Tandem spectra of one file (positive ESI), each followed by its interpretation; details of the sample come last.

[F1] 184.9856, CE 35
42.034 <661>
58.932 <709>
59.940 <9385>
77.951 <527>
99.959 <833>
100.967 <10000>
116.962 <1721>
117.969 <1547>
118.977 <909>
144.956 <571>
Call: Likely inorganic or metal-containing ion. tR 589 s.

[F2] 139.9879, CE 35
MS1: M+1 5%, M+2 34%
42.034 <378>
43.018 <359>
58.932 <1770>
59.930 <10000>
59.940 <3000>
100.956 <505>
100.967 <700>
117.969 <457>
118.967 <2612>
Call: Likely inorganic or metal-containing ion. tR 589 s.

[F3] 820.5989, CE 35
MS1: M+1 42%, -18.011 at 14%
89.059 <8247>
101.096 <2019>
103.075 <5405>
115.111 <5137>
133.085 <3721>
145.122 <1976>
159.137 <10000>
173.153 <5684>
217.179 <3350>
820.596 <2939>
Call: Ion formula probably C40H86NO15+. The call may need more than this one scan. tR 590 s.
Candidates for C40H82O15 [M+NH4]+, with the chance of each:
- CCCCCCCCCCCCOCCOCCOCCOCCOCCOCCOCCOCCOCCOCCOCCOCCOCCOCCO, p=39%
- something else, p=61%
Peak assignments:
- 89.059 = C4H9O2+
- 101.096 = C6H13O+
- 103.075 = C5H11O2+
- 115.111 = C7H15O+
- 133.085 = C6H13O3+
- 145.122 = C8H17O2+
- 159.137 = C9H19O2+
- 173.153 = C10H21O2+
- 217.179 = C12H25O3+
- 820.596 = C40H86NO15+ (precursor)

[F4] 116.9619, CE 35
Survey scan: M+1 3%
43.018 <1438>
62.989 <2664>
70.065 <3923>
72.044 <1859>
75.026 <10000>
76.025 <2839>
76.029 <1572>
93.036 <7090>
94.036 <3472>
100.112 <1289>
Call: No annotation. tR 590 s.

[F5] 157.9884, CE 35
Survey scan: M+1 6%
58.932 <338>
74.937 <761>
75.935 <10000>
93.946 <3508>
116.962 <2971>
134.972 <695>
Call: Likely inorganic or metal-containing ion. tR 591 s.

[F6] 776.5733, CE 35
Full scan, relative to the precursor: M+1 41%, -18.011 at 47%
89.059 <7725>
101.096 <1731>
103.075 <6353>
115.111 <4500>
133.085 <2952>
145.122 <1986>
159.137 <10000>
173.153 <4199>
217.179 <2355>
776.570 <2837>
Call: Ion formula probably C38H82NO14+. The call may need more than this one scan. tR 592 s.
Candidates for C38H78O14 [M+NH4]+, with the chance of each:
- CCCCCCCCCCCCOCCOCCOCCOCCOCCOCCOCCOCCOCCOCCOCCOCCOCCO, p=23%
- something else, p=77%
Peak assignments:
- 89.059 = C4H9O2+
- 101.096 = C6H13O+
- 103.075 = C5H11O2+
- 115.111 = C7H15O+
- 133.085 = C6H13O3+
- 145.122 = C8H17O2+
- 159.137 = C9H19O2+
- 173.153 = C10H21O2+
- 217.179 = C12H25O3+
- 776.570 = C38H82NO14+ (precursor)

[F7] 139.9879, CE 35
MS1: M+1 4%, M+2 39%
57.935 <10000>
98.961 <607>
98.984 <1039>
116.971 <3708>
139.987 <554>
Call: Likely inorganic or metal-containing ion. tR 592 s.

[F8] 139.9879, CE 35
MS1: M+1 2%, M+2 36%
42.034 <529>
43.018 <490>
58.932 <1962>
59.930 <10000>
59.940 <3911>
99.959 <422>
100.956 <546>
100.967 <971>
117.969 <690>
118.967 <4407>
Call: Likely inorganic or metal-containing ion. tR 594 s.

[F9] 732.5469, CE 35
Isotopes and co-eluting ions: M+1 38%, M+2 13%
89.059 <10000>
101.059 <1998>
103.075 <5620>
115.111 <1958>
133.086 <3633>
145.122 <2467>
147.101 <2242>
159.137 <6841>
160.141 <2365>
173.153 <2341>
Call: Tentatively CCCCCCCCCCCCOCCOCCOCCOCCOCCOCCOCCOCCOCCOCCOCCOCCO or a related isomer (C36H74O13, [M+NH4]+). tR 594 s.
Candidates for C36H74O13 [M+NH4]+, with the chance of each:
- CCCCCCCCCCCCOCCOCCOCCOCCOCCOCCOCCOCCOCCOCCOCCOCCO, p=40%
- CCCCCCCCOCCOCCOCCOCCOCCOCCOCCOCCOCCOCCOCCOCCOCCCC, p=8%
- CCCCCCOCCOCCOCCOCCOCCOCCOCCOCCOCCOCCOCCOCCOCCCCCC, p=7%
- something else, p=45%
Peak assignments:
- 89.059 = C4H9O2+
- 101.059 = C5H9O2+
- 103.075 = C5H11O2+
- 115.111 = C7H15O+
- 133.086 = C6H13O3+
- 145.122 = C8H17O2+
- 147.101 = C7H15O3+
- 159.137 = C9H19O2+
- 173.153 = C10H21O2+

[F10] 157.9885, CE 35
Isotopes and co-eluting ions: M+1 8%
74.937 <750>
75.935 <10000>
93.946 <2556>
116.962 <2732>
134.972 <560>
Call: Likely inorganic or metal-containing ion. tR 594 s.

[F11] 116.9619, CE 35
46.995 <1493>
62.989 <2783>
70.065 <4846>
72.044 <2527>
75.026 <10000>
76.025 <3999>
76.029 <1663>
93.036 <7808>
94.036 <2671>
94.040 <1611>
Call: No confident match or formula. tR 594 s.

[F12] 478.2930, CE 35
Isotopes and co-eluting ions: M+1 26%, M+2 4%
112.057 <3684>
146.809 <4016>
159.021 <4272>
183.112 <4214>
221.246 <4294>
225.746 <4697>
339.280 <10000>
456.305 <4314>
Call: Ion formula C23H45NO7P+; adduct and structure open. A better scan would help confirm this. Some main peaks are unassigned, so the spectrum may be mixed. tR 594 s.

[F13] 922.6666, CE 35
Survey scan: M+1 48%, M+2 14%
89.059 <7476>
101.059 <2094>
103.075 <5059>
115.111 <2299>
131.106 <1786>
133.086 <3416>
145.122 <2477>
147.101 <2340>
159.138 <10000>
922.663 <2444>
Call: Ion formula probably C45H96NO17+. tR 596 s.
Peak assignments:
- 89.059 = C4H9O2+
- 101.059 = C5H9O2+
- 103.075 = C5H11O2+
- 115.111 = C7H15O+
- 131.106 = C7H15O2+
- 133.086 = C6H13O3+
- 145.122 = C8H17O2+
- 147.101 = C7H15O3+
- 159.138 = C9H19O2+
- 922.663 = C45H96NO17+ (precursor)

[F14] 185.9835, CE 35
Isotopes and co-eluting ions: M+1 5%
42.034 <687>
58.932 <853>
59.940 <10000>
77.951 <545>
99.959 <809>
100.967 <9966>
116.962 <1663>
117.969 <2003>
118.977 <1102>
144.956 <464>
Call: Likely inorganic or metal-containing ion. tR 596 s.

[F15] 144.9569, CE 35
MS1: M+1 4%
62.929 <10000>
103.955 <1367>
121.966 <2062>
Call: Likely inorganic or metal-containing ion. tR 596 s.

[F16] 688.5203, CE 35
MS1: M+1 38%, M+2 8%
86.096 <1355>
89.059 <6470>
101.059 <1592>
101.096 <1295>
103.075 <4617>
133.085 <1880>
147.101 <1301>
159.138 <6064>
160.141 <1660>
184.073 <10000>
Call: By mass alone: 159.138 C9H19O2+, 147.101 C7H15O3+, 133.085 C6H13O3+, 103.075 C5H11O2+, 101.096 C6H13O+, 101.059 C5H9O2+, 89.059 C4H9O2+, 86.096 C5H12N+. Possible markers: 133.085 (polyethylene glycol unit), 89.059 (polyethylene glycol unit). tR 596 s.

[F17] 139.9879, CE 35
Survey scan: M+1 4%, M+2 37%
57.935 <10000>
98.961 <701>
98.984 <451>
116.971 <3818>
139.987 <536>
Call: Likely inorganic or metal-containing ion. tR 597 s.

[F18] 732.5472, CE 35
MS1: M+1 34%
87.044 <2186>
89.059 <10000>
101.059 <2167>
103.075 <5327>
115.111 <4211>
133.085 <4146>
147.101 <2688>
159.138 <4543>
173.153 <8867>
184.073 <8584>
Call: By mass alone: 173.153 C10H21O2+, 159.138 C9H19O2+, 147.101 C7H15O3+, 133.085 C6H13O3+, 115.111 C7H15O+, 103.075 C5H11O2+, 101.059 C5H9O2+, 89.059 C4H9O2+, 87.044 C4H7O2+. Possible markers: 133.085 (polyethylene glycol unit), 89.059 (polyethylene glycol unit). tR 597 s.

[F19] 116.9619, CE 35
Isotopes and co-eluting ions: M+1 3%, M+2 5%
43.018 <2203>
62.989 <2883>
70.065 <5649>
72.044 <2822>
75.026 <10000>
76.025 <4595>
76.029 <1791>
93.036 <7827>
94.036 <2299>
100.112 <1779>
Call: Not annotated. tR 597 s.

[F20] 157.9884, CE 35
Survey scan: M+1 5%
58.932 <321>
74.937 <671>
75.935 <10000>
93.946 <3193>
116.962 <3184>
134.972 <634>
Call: Likely inorganic or metal-containing ion. tR 597 s.

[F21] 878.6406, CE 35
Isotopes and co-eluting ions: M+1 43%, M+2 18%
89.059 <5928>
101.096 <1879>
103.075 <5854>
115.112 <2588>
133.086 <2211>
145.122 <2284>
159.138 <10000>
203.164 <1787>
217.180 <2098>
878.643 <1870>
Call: By mass alone: 159.138 C9H19O2+, 145.122 C8H17O2+, 133.086 C6H13O3+, 115.112 C7H15O+, 103.075 C5H11O2+, 101.096 C6H13O+, 89.059 C4H9O2+. Possible markers: 133.086 (polyethylene glycol unit), 89.059 (polyethylene glycol unit). tR 598 s.

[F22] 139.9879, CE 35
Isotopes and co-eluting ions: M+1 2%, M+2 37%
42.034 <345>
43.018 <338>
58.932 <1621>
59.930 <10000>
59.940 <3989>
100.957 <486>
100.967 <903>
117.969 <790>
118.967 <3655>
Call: Likely inorganic or metal-containing ion. tR 599 s.

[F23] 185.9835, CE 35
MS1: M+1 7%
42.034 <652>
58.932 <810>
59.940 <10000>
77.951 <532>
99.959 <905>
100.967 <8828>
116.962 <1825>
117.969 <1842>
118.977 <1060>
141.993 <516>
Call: Likely inorganic or metal-containing ion. tR 599 s.

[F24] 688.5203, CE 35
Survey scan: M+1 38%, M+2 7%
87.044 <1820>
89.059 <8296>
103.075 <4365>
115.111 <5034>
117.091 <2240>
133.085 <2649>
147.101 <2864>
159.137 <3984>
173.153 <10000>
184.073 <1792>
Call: Tentatively CCCCCCCCOCCOCCOCCOCCOCCOCCOCCOCCOCCOCCOCCOCCCC or a related isomer (C34H70O12, [M+NH4]+). Likely class: Organooxygen compounds. tR 600 s.
Peak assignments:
- 87.044 = C4H7O2+
- 89.059 = C4H9O2+
- 103.075 = C5H11O2+
- 115.111 = C7H15O+
- 117.091 = C6H13O2+
- 133.085 = C6H13O3+
- 147.101 = C7H15O3+
- 159.137 = C9H19O2+
- 173.153 = C10H21O2+
- 184.073 = C9H12O4+•

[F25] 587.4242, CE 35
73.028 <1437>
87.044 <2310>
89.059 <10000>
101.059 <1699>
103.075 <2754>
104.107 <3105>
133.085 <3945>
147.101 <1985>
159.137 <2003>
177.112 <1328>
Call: By mass alone: 159.137 C9H19O2+, 147.101 C7H15O3+, 133.085 C6H13O3+, 104.107 C5H14NO+, 103.075 C5H11O2+, 101.059 C5H9O2+, 89.059 C4H9O2+, 87.044 C4H7O2+, 73.028 C3H5O2+. Possible markers: 133.085 (polyethylene glycol unit), 104.107 (choline), 89.059 (polyethylene glycol unit). The spectrum may be mixed. tR 600 s.

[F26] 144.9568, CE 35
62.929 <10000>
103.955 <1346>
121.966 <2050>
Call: Likely inorganic or metal-containing ion. tR 600 s.

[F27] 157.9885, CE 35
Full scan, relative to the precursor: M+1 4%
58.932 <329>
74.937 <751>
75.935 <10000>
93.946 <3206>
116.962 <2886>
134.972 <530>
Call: Likely inorganic or metal-containing ion. tR 601 s.

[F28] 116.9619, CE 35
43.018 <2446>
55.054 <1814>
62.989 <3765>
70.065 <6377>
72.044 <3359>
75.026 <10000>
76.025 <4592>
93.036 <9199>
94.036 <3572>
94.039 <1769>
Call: Unassigned. tR 601 s.

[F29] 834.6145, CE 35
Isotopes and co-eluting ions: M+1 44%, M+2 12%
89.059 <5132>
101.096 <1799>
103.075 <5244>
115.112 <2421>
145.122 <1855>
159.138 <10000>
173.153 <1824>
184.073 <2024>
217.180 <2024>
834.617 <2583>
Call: By mass alone: 173.153 C10H21O2+, 159.138 C9H19O2+, 145.122 C8H17O2+, 115.112 C7H15O+, 103.075 C5H11O2+, 101.096 C6H13O+, 89.059 C4H9O2+. Possible markers: 89.059 (polyethylene glycol unit). tR 601 s.

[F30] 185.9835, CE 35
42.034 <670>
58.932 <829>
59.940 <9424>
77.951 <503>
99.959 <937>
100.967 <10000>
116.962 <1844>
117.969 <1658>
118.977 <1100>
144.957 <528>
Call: Likely inorganic or metal-containing ion. tR 603 s.

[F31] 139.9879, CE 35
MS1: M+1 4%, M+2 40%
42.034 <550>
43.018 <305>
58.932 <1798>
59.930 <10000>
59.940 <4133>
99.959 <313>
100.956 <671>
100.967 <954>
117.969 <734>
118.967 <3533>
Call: Likely inorganic or metal-containing ion. tR 603 s.

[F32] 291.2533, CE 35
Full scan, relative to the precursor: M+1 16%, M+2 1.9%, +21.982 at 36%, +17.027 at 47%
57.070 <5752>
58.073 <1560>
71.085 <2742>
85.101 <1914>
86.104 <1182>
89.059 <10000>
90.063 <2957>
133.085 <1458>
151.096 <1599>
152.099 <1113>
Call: Tentatively 2-[2-(2-decoxyethoxy)ethoxy]ethanol, CCCCCCCCCCOCCOCCOCCO or a related isomer (C16H34O4, [M+H]+). Likely class: Organooxygen compounds. tR 604 s.
Candidates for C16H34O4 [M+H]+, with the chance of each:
- 2-[2-(2-decoxyethoxy)ethoxy]ethanol, CCCCCCCCCCOCCOCCOCCO, p=45%
- 2-[2-(2-decan-2-yloxyethoxy)ethoxy]ethanol, CCCCCCCCC(C)OCCOCCOCCO, p=4%
- something else, p=51%
Peak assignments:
- 57.070 = C4H9+
- 71.085 = C5H11+
- 85.101 = C6H13+
- 151.096 = C6H15O4+

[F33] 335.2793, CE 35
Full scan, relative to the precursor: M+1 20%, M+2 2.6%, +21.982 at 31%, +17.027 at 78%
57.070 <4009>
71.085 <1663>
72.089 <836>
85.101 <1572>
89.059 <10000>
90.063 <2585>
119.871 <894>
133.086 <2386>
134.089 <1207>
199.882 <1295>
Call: Tentatively 2-[2-[2-(2-decoxyethoxy)ethoxy]ethoxy]ethanol, CCCCCCCCCCOCCOCCOCCOCCO or a related isomer (C18H38O5, [M+H]+). Likely class: Organooxygen compounds. tR 605 s.
Candidates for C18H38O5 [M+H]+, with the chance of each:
- 2-[2-[2-(2-decoxyethoxy)ethoxy]ethoxy]ethanol, CCCCCCCCCCOCCOCCOCCOCCO, p=38%
- something else, p=62%
Peak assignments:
- 57.070 = C4H9+
- 71.085 = C5H11+
- 85.101 = C6H13+

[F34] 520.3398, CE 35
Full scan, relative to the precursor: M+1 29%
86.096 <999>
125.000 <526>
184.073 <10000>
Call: Probably LPC 18:2, C26H50NO7P, as [M+H]+. tR 606 s.
Peak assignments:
- 86.096 = C5H12N+
- 125.000 = C2H6O4P+
- 184.073 = C5H15NO4P+

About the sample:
Organism: Homo sapiens
MS platform: Thermo Orbitrap Fusion Lumos Tribrid
Sample: method: reversed-phase positive; treatment: CD19 CAR T cell therapy; clinical group: leukemia, short-term responder to CD19 CAR T therapy; material: bone marrow serum; time: day 28 after CAR T infusion; sample source: Bone marrow serum
Project: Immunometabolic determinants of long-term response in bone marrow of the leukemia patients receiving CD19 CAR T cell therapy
